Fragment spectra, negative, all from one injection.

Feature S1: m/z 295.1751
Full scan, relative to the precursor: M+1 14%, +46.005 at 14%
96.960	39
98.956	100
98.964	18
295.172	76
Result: Likely inorganic or metal-containing ion. Estimated probability 0.80. RT = 0.9 min Energy setting: 35.

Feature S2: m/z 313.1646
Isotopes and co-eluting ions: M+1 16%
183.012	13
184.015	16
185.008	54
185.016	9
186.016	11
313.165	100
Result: Best ion formula, uncertain: C17H27O3S-. The selected precursor is its M+2 isotope peak. RT = 0.9 min Energy setting: 35.

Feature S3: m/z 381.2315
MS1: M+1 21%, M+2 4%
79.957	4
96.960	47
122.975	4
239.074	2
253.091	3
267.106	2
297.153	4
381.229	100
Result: Tentatively 2-(2-tetradecoxyethoxy)ethyl hydrogen sulfate, CCCCCCCCCCCCCCOCCOCCOS(=O)(=O)O or a related isomer (C18H38O6S, [M-H]-). Class: Organic sulfuric acids and derivatives. Estimated probability 0.58. RT = 0.9 min Energy setting: 35.
Annotated peaks: 96.960: HO4S- | 122.975: C2H3O4S- | 297.153: C16H25O3S- loss of C2H12O3 | 381.229: C18H37O6S- (precursor)
Possible structures for C18H38O6S [M-H]- (probability): 2-(2-tetradecoxyethoxy)ethyl hydrogen sulfate, CCCCCCCCCCCCCCOCCOCCOS(=O)(=O)O: 0.58 | none of these: 0.42

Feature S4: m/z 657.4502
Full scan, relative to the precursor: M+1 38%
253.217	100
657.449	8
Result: Tentatively CCCCCCC=CCCCCCCCC(=O)OCC(COP(=O)(O)OC)OC(=O)CCCCCCCC=CCCCCCC or a related isomer (C36H67O8P, [M-H]-). Class: Glycerophospholipids. Estimated probability 0.52. RT = 0.9 min Energy setting: 35.
Annotated peaks: 253.217: C16H29O2- | 657.449: C36H66O8P- (precursor)
Possible structures for C36H67O8P [M-H]- (probability): CCCCCCC=CCCCCCCCC(=O)OCC(COP(=O)(O)OC)OC(=O)CCCCCCCC=CCCCCCC: 0.35 | CCCCC=CCCCCCCCC(=O)OCC(COP(=O)(O)OC)OC(=O)CCCCCCCC=CCCCCCCCC: 0.09 | none of these: 0.56

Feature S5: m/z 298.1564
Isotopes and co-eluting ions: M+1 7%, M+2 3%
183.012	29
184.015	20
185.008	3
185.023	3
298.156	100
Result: Likely formula C16H26O3S ([M-H]-, ion C16H25O3S-). Class: Benzene and substituted derivatives. The selected precursor is its M+1 isotope peak. Estimated probability 0.93. RT = 1.0 min Energy setting: 35.

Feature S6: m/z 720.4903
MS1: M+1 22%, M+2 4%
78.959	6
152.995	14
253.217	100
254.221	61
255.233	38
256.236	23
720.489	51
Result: Best ion formula, uncertain: C38H72O10P-. RT = 1.0 min Energy setting: 35.

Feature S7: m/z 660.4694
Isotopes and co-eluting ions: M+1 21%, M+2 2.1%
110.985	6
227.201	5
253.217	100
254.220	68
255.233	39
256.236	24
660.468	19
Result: Tentatively CCCCCCCCCC=CCCCCCCCC(=O)OC(COC(=O)CCCCCCCCCCCC)COP(=O)(O)OC or a related isomer (C36H69O8P, [M-H]-). Class: Glycerophospholipids. The selected precursor is its M+1 isotope peak. Estimated probability 0.52. RT = 1.0 min Energy setting: 35.

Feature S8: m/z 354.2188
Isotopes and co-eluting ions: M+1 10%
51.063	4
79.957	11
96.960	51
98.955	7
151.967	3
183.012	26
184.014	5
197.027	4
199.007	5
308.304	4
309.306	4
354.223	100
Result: Reads as copper adduct ion (CuC15H37N3O2-). Estimated probability 0.52. RT = 1.0 min Energy setting: 35.

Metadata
Sample origin: Vibrio cholerae
Instrument: Thermo Fusion Orbitrap
Study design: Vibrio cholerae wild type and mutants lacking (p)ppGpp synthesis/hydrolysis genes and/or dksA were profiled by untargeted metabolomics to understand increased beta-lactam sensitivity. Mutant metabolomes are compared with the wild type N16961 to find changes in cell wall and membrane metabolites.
Sample: strain: N16961 background; material: bacterial cells; method: hilic neg; factor: mutanat; sample source: Bacterial origin
Title: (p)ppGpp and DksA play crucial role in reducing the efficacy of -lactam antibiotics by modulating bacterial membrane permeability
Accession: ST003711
